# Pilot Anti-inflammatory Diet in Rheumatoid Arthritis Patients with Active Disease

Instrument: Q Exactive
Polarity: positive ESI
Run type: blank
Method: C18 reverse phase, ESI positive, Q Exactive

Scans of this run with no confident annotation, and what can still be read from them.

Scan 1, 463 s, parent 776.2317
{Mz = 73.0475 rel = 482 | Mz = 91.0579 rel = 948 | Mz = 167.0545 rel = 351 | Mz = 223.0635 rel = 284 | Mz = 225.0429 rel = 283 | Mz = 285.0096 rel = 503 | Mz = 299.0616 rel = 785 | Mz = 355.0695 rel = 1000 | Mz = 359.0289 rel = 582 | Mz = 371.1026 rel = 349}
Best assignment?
Reads as siloxane background ion.

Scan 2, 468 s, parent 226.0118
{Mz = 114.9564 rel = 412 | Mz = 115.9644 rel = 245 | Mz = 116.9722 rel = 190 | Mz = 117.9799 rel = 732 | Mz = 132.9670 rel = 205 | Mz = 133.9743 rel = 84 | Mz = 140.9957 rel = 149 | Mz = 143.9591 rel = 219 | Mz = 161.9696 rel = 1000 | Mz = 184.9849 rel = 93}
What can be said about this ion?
Reads as inorganic or metal-containing ion.

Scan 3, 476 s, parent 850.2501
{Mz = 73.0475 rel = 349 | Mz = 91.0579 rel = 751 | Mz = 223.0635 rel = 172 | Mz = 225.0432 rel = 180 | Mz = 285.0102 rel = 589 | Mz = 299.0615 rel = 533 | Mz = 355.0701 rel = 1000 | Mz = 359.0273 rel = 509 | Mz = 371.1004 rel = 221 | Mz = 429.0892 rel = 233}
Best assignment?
Reads as siloxane background ion.

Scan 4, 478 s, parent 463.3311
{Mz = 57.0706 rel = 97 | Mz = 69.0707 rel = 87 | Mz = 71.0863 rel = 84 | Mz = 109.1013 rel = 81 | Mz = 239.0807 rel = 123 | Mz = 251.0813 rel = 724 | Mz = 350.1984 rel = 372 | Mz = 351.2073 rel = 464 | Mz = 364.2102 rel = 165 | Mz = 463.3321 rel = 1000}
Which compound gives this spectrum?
[M+H]+ of C30H42N2O2; a weak lead is 1,4-bis(octylamino)anthracene-9,10-dione, CCCCCCCCNc1ccc(NCCCCCCCC)c2c1C(=O)c1ccccc1C2=O or something close to it. Class: Anthracenes.
Peaks: 57.0706 = C4H9+; 69.0707 = C5H9+; 71.0863 = C5H11+; 109.1013 = C8H13+; 251.0813 = C15H11N2O2+; 350.1984 = C22H26N2O2+•; 351.2073 = C22H27N2O2+ (C8H16 lost); 463.3321 = precursor
Possible structures for C30H42N2O2 [M+H]+ (probability): 1,4-bis(octylamino)anthracene-9,10-dione, CCCCCCCCNc1ccc(NCCCCCCCC)c2c1C(=O)c1ccccc1C2=O 0.26; 1,4-bis(2-ethylhexylamino)anthracene-9,10-dione, CCCCC(CC)CNc1ccc(NCC(CC)CCCC)c2c1C(=O)c1ccccc1C2=O 0.26; other 0.48

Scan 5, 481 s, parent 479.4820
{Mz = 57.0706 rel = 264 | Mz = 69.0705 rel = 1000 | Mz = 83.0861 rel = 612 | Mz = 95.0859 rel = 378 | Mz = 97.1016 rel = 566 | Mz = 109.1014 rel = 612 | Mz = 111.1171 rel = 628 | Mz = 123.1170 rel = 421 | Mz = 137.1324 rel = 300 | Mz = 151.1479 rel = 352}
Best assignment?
Best ion formula, uncertain: C32H63O2+.
Peaks: 57.0706 = C4H9+; 69.0705 = C5H9+; 83.0861 = C6H11+; 95.0859 = C7H11+; 97.1016 = C7H13+; 109.1014 = C8H13+; 111.1171 = C8H15+; 123.1170 = C9H15+; 137.1324 = C10H17+; 151.1479 = C11H19+

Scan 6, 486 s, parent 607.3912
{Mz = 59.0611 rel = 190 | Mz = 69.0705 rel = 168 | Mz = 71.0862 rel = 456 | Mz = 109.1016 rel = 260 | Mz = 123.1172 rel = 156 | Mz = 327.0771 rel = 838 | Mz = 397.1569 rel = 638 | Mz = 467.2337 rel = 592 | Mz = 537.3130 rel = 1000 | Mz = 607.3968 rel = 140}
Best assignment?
Ion C38H56O4P+, likely [M+H]+ of C38H55O4P; structure open.
Peaks: 69.0705 = C5H9+; 71.0862 = C5H11+; 109.1016 = C8H13+; 123.1172 = C9H15+; 397.1569 = C23H26O4P+; 467.2337 = C28H36O4P+ (C10H20 lost); 537.3130 = C33H46O4P+ (C5H10 lost); 607.3968 = precursor
Possible structures for C38H55O4P [M+H]+ (probability): CCC(C)(C)c1ccc(OP(=O)(Oc2ccccc2)Oc2ccc(C(C)(C)CC)cc2C(C)(C)CC)c(C(C)(C)CC)c1 (in silico) 0.10; CCC(C)(C)c1ccc(OP(=O)(Oc2ccc(C(C)(C)CC)cc2)Oc2ccc(C(C)(C)CC)cc2C(C)(C)CC)cc1 (in silico) 0.06; other 0.84

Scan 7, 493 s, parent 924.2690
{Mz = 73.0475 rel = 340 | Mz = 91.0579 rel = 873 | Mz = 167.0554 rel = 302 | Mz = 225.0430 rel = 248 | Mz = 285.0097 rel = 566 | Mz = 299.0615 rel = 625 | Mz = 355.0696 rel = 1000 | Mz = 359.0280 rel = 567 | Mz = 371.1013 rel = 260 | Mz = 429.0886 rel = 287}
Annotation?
Reads as siloxane background ion.

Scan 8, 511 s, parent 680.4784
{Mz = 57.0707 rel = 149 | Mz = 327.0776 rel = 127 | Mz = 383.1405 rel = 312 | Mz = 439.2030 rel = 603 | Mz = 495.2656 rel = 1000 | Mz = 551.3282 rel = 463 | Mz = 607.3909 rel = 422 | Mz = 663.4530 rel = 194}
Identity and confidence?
[M+NH4]+ of C42H63O4P, probably Tris(2,4-di-tert-butylphenyl)phosphate, CC(C)(C)c1ccc(OP(=O)(Oc2ccc(C(C)(C)C)cc2C(C)(C)C)Oc2ccc(C(C)(C)C)cc2C(C)(C)C)c(C(C)(C)C)c1. Class: Organic phosphoric acids and derivatives.
Peaks: 57.0707 = C4H9+ (*C(C)(C)C); 327.0776 = C18H16O4P+; 383.1405 = C22H24O4P+; 439.2030 = C26H32O4P+; 495.2656 = C30H40O4P+ (C12H27N lost); 551.3282 = C34H48O4P+ (C8H19N lost); 607.3909 = C38H56O4P+ (C4H11N lost); 663.4530 = C42H64O4P+ (NH3 lost)
Possible structures for C42H63O4P [M+NH4]+ (probability): Tris(2,4-di-tert-butylphenyl)phosphate, CC(C)(C)c1ccc(OP(=O)(Oc2ccc(C(C)(C)C)cc2C(C)(C)C)Oc2ccc(C(C)(C)C)cc2C(C)(C)C)c(C(C)(C)C)c1 0.84; other 0.16

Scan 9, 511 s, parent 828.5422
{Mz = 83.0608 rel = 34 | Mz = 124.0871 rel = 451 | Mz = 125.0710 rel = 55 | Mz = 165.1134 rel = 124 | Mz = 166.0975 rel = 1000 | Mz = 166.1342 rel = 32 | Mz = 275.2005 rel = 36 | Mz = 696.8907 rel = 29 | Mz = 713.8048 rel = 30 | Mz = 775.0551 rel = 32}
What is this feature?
Fragments with one fitting formula: 166.0975 C8H12N3O+, 125.0710 C6H9N2O+, 124.0871 C6H10N3+.

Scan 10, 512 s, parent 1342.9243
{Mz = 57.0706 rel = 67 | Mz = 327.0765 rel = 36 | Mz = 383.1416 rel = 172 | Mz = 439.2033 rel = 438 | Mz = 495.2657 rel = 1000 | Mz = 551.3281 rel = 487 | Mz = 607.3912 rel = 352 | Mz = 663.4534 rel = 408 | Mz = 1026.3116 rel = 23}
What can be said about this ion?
[2M+NH4]+ of C42H63O4P, probably Tris(2,4-di-tert-butylphenyl)phosphate, CC(C)(C)c1ccc(OP(=O)(Oc2ccc(C(C)(C)C)cc2C(C)(C)C)Oc2ccc(C(C)(C)C)cc2C(C)(C)C)c(C(C)(C)C)c1. Class: Organic phosphoric acids and derivatives. Another ion of the same compound would help confirm this.
Peaks: 57.0706 = C4H9+ (*C(C)(C)C); 383.1416 = C22H24O4P+

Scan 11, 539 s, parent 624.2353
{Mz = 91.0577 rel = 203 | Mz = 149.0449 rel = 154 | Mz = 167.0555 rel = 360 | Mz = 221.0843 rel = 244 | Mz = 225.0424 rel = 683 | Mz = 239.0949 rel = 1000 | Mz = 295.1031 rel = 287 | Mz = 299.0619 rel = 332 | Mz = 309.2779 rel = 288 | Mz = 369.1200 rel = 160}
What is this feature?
Reads as siloxane background ion.

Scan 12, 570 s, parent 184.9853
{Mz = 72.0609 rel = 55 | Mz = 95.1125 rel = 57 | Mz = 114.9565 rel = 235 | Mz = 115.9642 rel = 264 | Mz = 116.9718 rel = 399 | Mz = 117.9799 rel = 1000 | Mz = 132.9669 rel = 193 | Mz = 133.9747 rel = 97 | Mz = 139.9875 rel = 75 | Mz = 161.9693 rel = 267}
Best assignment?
Reads as inorganic or metal-containing ion.

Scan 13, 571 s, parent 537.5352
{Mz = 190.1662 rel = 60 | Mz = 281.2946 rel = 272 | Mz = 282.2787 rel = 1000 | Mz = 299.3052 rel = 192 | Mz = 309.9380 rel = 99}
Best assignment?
Ion C34H69N2O2+, likely [M+H]+ of C34H68N2O2; structure open.
Peaks: 281.2946 = C18H37N2+; 282.2787 = C18H36NO+; 299.3052 = C18H39N2O+
Possible structures for C34H68N2O2 [M+H]+ (probability): N-[2-(hexadecanoylamino)ethyl]hexadecanamide, CCCCCCCCCCCCCCCC(=O)NCCNC(=O)CCCCCCCCCCCCCCC 0.47; 2-hexyl-N-[2-(2-hexyldecanoylamino)ethyl]decanamide, CCCCCCCCC(CCCCCC)C(=O)NCCNC(=O)C(CCCCCC)CCCCCCCC 0.17; 2-pentyl-N-[2-(2-pentylundecanoylamino)ethyl]undecanamide, CCCCCCCCCC(CCCCC)C(=O)NCCNC(=O)C(CCCCC)CCCCCCCCC 0.05; other 0.31

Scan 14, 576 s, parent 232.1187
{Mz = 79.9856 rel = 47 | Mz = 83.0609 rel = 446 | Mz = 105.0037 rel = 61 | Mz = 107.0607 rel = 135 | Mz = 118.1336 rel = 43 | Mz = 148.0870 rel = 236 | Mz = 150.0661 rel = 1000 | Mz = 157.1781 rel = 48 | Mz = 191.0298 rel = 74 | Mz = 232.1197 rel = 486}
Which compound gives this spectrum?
Best ion formula, uncertain: C11H14N5O+. The call may need more than this one scan.
Peaks: 83.0609 = C4H7N2+ (C7H7N3O lost); 107.0607 = C6H7N2+ (C5H7N3O lost); 148.0870 = C8H10N3+ (C3H4N2O lost); 150.0661 = C7H8N3O+ (C4H6N2 lost); 232.1197 = precursor

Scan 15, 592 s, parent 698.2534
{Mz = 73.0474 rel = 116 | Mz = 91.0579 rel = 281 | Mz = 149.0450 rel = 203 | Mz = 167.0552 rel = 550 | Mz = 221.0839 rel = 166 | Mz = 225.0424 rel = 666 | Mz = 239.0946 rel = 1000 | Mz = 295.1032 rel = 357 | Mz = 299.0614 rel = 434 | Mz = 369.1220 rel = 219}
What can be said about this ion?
Reads as siloxane background ion.

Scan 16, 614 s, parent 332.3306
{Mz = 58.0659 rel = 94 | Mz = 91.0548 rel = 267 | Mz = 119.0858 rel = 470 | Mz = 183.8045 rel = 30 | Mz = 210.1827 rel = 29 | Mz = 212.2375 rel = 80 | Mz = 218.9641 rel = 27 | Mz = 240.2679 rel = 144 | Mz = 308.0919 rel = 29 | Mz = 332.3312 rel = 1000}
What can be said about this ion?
Best ion formula, uncertain: C23H42N+.
Peaks: 58.0659 = C3H8N+; 91.0548 = C7H7+; 119.0858 = C9H11+; 212.2375 = C14H30N+ (C9H12 lost); 332.3312 = precursor
Possible structures for C23H42N [M]+ (probability): dodecyl-[(4-ethylphenyl)methyl]-dimethylazanium, CCCCCCCCCCCC[N+](C)(C)Cc1ccc(CC)cc1 0.27; Benzyl-dimethyl-tetradecylammonium, CCCCCCCCCCCCCC[N+](C)(C)Cc1ccccc1 0.08; dodecyl-dimethyl-(1-phenylpropan-2-yl)azanium, CCCCCCCCCCCC[N+](C)(C)C(C)Cc1ccccc1 0.06; other 0.59

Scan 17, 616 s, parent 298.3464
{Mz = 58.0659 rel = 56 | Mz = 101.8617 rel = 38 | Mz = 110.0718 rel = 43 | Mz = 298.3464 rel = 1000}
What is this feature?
The ion is C20H44N+.
